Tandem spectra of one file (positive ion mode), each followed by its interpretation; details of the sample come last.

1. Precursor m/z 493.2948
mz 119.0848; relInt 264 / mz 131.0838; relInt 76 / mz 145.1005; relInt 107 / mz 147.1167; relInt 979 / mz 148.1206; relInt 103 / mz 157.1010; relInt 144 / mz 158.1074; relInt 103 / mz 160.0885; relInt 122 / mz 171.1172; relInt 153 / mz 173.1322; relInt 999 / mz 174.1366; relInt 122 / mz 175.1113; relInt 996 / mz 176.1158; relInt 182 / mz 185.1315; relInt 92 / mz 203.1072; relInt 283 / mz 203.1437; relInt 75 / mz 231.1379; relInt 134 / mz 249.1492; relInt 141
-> Small ions: 171.1172 C13H15+, 157.1010 C12H13+, 147.1167 C11H15+, 145.1005 C11H13+. No formula scored well. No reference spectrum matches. Retention 321 s.

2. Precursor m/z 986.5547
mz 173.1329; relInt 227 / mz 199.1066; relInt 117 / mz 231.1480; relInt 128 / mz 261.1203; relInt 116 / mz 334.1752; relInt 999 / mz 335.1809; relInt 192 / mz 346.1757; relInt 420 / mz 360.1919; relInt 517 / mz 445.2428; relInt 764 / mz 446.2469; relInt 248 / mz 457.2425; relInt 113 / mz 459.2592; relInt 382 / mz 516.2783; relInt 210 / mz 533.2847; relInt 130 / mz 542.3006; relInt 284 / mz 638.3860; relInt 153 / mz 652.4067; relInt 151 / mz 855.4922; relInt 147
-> No formula scored well. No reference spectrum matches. Retention 324 s.

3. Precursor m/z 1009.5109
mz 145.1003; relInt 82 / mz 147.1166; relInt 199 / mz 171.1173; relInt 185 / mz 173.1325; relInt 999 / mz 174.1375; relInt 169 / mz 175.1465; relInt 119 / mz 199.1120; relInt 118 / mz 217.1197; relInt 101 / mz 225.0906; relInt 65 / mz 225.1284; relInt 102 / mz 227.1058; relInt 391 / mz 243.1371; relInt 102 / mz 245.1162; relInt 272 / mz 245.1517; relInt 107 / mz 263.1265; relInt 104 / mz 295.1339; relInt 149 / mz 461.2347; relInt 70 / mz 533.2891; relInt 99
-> Small ions: 171.1173 C13H15+, 147.1166 C11H15+. No formula scored well. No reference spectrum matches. Retention 324 s.

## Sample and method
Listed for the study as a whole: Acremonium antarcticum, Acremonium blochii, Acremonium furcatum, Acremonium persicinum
Mass spectrometer: impact HD
Preparation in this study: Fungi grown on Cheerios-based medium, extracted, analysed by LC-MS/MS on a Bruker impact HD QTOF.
Medium: Cheerios-based medium
Method: LC-MS/MS, Bruker impact HD
Study: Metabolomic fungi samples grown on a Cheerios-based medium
